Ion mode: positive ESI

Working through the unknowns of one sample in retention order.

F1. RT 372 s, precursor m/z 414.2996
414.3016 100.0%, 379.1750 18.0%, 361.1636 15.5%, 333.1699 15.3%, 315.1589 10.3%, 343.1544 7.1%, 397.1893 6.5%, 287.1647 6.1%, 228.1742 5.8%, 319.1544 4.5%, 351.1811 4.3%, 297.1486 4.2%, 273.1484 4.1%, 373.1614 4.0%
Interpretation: Unknown.

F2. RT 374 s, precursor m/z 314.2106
314.2103 100.0% (precursor), 215.1665 46.0% (C15H21N+•), 200.1428 17.7% (C14H18N+), 279.1218 7.8%, 279.1580 7.3%, 261.1480 4.8%, 265.1428 4.8%, 297.1326 4.6%, 214.1584 4.5% (C15H20N+), 297.1682 4.2%, 251.1279 3.6%, 233.1530 3.6% (C15H21O2+), 233.1173 3.5%, 205.1216 3.0% (C13H17O2+)
Interpretation: C20H28NO2+; most likely C20H27NO2 as [M+H]+. No structure assigned. (p = 0.70)

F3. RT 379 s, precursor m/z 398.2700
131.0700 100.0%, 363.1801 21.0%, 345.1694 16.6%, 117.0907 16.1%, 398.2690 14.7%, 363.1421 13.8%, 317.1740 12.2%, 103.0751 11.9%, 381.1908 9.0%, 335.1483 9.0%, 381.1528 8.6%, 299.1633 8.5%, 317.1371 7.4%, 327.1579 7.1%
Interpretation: By mass alone: 131.0700 C6H11O3+, 117.0907 C6H13O2+, 103.0751 C5H11O2+.

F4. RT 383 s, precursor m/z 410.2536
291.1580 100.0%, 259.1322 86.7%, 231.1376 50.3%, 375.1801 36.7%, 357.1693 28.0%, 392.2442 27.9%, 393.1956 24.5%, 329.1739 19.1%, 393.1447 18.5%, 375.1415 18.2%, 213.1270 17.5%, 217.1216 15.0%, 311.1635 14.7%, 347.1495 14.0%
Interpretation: C22H36NO6+; most likely C22H32O6 as [M+NH4]+. No structure assigned.

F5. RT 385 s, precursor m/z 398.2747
131.0700 100.0% (C6H11O3+), 363.1803 17.4%, 103.0751 15.8% (C5H11O2+), 345.1694 15.2%, 398.2724 11.1% (precursor), 317.1742 10.3%, 363.1421 10.2%, 117.0908 7.5% (C6H13O2+), 381.1905 7.3%, 299.1635 7.0%, 327.1586 5.8%, 321.1690 5.2%, 317.1377 5.1%, 335.1483 4.9%
Interpretation: C18H40NO8+; most likely C18H36O8 as [M+NH4]+. No structure assigned. (p = 0.87).
Ranked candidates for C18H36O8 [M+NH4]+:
CC(O)COC(C)COC(C)COC(C)COC(C)COC(C)C(=O)O (in silico): 13%
CC(O)COC(C)COC(C)COC(C)C(=O)OC(C)COC(C)CO: 4%
other: 83%

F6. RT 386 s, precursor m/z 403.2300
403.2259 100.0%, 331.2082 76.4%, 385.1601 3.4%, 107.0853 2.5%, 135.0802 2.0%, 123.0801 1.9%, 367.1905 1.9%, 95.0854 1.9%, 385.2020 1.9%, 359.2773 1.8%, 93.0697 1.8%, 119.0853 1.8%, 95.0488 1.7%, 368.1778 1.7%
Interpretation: Ranked ion formulas (unconfirmed): C24H35O3S+, score 0.43.

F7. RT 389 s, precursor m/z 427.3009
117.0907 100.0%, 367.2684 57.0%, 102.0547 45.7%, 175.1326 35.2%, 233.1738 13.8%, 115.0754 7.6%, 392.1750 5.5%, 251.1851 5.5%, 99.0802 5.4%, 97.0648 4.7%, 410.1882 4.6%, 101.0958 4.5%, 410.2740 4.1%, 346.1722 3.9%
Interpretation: Ranked ion formulas (unconfirmed): C19H43N2O8+, score 0.21. By mass alone: 117.0907 C6H13O2+, 115.0754 C6H11O2+, 102.0547 C4H8NO2+, 99.0802 C6H11O+.

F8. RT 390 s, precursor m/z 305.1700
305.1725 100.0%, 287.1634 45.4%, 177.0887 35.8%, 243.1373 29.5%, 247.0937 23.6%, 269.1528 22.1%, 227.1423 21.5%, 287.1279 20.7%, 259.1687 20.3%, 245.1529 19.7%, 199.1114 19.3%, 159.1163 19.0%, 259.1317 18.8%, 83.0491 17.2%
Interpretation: By mass alone: 83.0491 C5H7O+.
